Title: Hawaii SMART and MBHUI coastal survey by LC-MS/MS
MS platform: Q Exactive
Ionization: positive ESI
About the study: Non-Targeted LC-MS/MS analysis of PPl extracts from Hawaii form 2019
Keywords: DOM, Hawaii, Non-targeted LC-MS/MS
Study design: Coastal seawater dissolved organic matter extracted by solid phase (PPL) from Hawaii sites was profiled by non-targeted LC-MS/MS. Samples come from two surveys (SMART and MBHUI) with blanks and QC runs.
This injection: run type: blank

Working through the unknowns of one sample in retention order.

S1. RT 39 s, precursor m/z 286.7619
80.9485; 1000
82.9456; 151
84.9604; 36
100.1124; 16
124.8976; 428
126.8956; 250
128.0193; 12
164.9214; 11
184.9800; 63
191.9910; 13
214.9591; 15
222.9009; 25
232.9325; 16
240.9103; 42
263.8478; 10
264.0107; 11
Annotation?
Reads as inorganic or metal-containing ion. Confidence 0.80.

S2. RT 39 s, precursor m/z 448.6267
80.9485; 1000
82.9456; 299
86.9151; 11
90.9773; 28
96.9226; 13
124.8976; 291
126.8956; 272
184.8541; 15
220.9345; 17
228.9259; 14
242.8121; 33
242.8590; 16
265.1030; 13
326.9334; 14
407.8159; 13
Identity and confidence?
Reads as inorganic or metal-containing ion. Confidence 0.80.

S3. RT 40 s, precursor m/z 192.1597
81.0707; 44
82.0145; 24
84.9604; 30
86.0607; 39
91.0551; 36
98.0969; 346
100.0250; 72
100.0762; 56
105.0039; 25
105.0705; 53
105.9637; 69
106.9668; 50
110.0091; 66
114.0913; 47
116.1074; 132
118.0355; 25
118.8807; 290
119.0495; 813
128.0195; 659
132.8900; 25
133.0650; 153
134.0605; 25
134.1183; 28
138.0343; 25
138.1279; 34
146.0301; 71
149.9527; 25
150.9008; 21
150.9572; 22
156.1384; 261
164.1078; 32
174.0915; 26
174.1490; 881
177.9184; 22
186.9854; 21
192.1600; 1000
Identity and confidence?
Likely Triisopropanolamine, CC(O)CN(CC(C)O)CC(C)O (C9H21NO3, [M+H]+).

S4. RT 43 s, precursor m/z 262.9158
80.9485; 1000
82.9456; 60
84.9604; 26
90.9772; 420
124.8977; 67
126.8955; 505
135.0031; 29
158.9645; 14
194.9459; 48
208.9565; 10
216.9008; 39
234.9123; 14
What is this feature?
Reads as inorganic or metal-containing ion. Confidence 0.80.

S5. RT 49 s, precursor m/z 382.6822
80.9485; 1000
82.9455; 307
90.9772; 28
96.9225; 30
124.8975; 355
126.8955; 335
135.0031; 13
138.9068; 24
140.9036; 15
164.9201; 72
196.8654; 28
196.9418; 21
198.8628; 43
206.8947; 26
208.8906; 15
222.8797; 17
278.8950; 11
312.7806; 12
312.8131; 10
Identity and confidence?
Reads as inorganic or metal-containing ion. Confidence 0.80.

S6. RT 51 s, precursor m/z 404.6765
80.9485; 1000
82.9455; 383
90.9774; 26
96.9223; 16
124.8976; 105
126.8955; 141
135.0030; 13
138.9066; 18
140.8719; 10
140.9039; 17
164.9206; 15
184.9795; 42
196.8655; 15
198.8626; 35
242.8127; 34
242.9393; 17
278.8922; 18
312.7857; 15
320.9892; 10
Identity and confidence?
Reads as inorganic or metal-containing ion. Confidence 0.80.

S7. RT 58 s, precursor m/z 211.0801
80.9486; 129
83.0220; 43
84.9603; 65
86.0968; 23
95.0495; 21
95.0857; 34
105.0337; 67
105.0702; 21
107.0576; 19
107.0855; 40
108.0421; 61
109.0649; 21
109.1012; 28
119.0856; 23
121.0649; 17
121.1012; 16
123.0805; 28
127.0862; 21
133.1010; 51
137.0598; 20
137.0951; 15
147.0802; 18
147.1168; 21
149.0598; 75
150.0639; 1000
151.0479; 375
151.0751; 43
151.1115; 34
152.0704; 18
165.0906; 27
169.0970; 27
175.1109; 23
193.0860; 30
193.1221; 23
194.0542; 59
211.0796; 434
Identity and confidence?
Ranked ion formulas (unconfirmed): C6H12N4NaO3+ (42% of fragment height).

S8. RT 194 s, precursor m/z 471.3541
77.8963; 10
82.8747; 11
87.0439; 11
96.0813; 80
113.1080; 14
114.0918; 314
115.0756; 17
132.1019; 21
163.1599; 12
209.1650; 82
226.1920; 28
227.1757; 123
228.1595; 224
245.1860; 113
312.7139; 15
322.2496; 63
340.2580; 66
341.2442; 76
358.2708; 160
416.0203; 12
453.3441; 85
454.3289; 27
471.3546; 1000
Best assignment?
Likely NCCCCCC(=O)NCCCCCC(=O)NCCCCCC(=O)NCCCCCC(=O)O (C24H46N4O5, [M+H]+). Likely class: Fatty Acyls. Confidence 0.77.
Peaks: m/z 471.3546 C24H47N4O5+ (precursor); m/z 454.3289 C24H44N3O5+ loss of NH3; m/z 453.3441 C24H45N4O4+ loss of H2O; m/z 358.2708 C18H36N3O4+ (*NCCCCCC(=O)NCCCCCC(=O)NCCCCCC(=O)O); m/z 341.2442 C18H33N2O4+ (*CCCCCC(=O)NCCCCCC(=O)NCCCCCC(=O)O); m/z 322.2496 C18H32N3O2+ loss of C6H15NO3; m/z 245.1860 C12H25N2O3+ (*NCCCCCC(=O)NCCCCCC(=O)O); m/z 228.1595 C12H22NO3+ (*CCCCCC(=O)NCCCCCC(=O)O); m/z 227.1757 C12H23N2O2+ (*C(=O)CCCCCNC(=O)CCCCCN); m/z 226.1920 C12H24N3O+; m/z 209.1650 C12H21N2O+; m/z 132.1019 C6H14NO2+ (*NCCCCCC(=O)O); m/z 115.0756 C6H11O2+ (*CCCCCC(=O)O); m/z 114.0918 C6H12NO+ (*C(=O)CCCCCN); m/z 113.1080 C6H13N2+; m/z 96.0813 C6H10N+
Structure candidates for C24H46N4O5 [M+H]+, most likely first: NCCCCCC(=O)NCCCCCC(=O)NCCCCCC(=O)NCCCCCC(=O)O (0.77); something else (0.23)

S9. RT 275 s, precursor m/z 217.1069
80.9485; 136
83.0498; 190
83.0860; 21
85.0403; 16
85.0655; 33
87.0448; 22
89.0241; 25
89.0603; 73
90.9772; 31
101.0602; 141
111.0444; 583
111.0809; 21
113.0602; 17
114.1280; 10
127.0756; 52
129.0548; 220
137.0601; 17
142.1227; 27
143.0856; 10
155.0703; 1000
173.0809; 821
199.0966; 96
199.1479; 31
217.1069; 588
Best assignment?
Tentatively Lactone G (AA-DEG), O=C1CCCCC(=O)OCCOCCO1 (C10H16O5, [M+H]+). Confidence 0.62.
Peaks: m/z 217.1069 C10H17O5+ (precursor); m/z 199.0966 C10H15O4+ loss of H2O; m/z 173.0809 C8H13O4+ loss of C2H4O; m/z 155.0703 C8H11O3+ loss of C2H6O2; m/z 129.0548 C6H9O3+ loss of C4H8O2; m/z 127.0756 C7H11O2+ loss of C3H6O3; m/z 111.0444 C6H7O2+ loss of C4H10O3; m/z 101.0602 C5H9O2+ loss of C5H8O3; m/z 89.0603 C4H9O2+ loss of C6H8O3; m/z 83.0498 C5H7O+ loss of C5H10O4
Structure candidates for C10H16O5 [M+H]+, most likely first: Lactone G (AA-DEG), O=C1CCCCC(=O)OCCOCCO1 (0.62); something else (0.38)

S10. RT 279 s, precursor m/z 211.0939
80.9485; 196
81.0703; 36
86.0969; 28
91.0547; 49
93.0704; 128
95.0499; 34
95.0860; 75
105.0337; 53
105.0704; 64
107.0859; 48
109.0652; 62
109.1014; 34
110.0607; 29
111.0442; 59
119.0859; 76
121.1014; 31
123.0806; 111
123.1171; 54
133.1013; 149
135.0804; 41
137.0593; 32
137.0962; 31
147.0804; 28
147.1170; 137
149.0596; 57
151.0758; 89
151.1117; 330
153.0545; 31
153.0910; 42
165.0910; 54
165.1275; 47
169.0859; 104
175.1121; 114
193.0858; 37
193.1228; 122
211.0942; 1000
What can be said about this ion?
Tentative composition C9H16NaO4+.

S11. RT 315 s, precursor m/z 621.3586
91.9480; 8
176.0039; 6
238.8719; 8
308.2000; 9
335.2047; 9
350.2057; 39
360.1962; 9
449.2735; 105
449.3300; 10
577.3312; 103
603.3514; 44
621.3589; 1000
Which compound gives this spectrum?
C28H50N6NaO8+; most likely C28H50N6O8 as [M+Na]+. No structure assigned. Confidence 0.72.
Peaks: m/z 621.3589 C28H50N6NaO8+ (precursor); m/z 603.3514 C28H48N6NaO7+ loss of H2O; m/z 449.2735 C18H37N6O7+ loss of C10H13NaO; m/z 335.2047 C12H27N6O5+; m/z 308.2000 C19H27NNaO+

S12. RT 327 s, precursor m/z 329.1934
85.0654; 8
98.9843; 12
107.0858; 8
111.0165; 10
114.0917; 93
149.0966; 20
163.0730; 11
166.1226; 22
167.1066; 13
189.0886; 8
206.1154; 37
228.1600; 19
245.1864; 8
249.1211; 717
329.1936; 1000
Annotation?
The ion is C15H30NaO6+. Another ion of the same compound would help confirm this.

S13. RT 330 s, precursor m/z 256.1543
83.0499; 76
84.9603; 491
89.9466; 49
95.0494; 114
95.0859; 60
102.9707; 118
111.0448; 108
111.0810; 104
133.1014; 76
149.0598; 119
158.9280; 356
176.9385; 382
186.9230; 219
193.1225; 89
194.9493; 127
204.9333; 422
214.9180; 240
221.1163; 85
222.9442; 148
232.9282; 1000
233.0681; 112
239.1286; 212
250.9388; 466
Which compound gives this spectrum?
Reads as inorganic or metal-containing ion. Confidence 0.80.

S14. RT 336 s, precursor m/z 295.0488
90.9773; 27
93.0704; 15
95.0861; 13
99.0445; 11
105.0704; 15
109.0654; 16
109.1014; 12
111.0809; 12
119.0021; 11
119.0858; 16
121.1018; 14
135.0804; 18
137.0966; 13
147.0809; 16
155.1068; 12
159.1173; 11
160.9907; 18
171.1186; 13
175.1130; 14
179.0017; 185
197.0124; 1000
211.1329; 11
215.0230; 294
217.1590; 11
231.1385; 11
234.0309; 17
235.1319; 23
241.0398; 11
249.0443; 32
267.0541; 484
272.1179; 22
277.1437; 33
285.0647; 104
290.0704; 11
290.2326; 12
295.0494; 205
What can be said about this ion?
Reads as metal adduct ion. Confidence 0.83.

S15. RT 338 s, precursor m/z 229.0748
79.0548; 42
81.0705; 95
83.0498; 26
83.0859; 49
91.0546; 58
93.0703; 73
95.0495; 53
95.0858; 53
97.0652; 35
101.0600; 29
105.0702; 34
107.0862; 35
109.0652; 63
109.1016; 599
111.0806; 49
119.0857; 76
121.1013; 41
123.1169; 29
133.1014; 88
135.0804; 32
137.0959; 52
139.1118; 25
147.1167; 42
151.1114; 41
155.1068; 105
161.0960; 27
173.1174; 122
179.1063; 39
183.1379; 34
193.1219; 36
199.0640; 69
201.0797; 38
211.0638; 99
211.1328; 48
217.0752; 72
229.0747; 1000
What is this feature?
Tentative composition C10H14ClN2O2+. Confidence 0.69.
Peaks: m/z 229.0747 C10H14ClN2O2+ (precursor); m/z 211.0638 C10H12ClN2O+ loss of H2O; m/z 201.0797 C9H14ClN2O+ loss of CO; m/z 199.0640 C9H12ClN2O+ loss of CH2O; m/z 137.0959 C9H13O+ loss of CHClN2O; m/z 135.0804 C9H11O+ loss of CH3ClN2O; m/z 133.1014 C10H13+ loss of HClN2O2; m/z 121.1013 C9H13+ loss of CHClN2O2; m/z 119.0857 C9H11+ loss of CH3ClN2O2; m/z 111.0806 C7H11O+ loss of C3H3ClN2O; m/z 109.1016 C8H13+ loss of C2HClN2O2; m/z 109.0652 C7H9O+ loss of C3H5ClN2O; m/z 107.0862 C8H11+ loss of C2H3ClN2O2; m/z 105.0702 C8H9+ loss of C2H5ClN2O2; m/z 101.0600 C5H9O2+ loss of C5H5ClN2; m/z 97.0652 C6H9O+ loss of C4H5ClN2O; m/z 95.0858 C7H11+ loss of C3H3ClN2O2; m/z 95.0495 C6H7O+ loss of C4H7ClN2O; m/z 93.0703 C7H9+ loss of C3H5ClN2O2; m/z 91.0546 C7H7+ loss of C3H7ClN2O2; m/z 83.0859 C6H11+ loss of C4H3ClN2O2; m/z 83.0498 C5H7O+ loss of C5H7ClN2O; m/z 81.0705 C6H9+ loss of C4H5ClN2O2; m/z 79.0548 C6H7+ loss of C4H7ClN2O2

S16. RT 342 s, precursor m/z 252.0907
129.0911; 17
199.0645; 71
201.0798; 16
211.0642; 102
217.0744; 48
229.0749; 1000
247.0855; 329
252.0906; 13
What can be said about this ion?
Reads as metal adduct ion. Confidence 0.65.
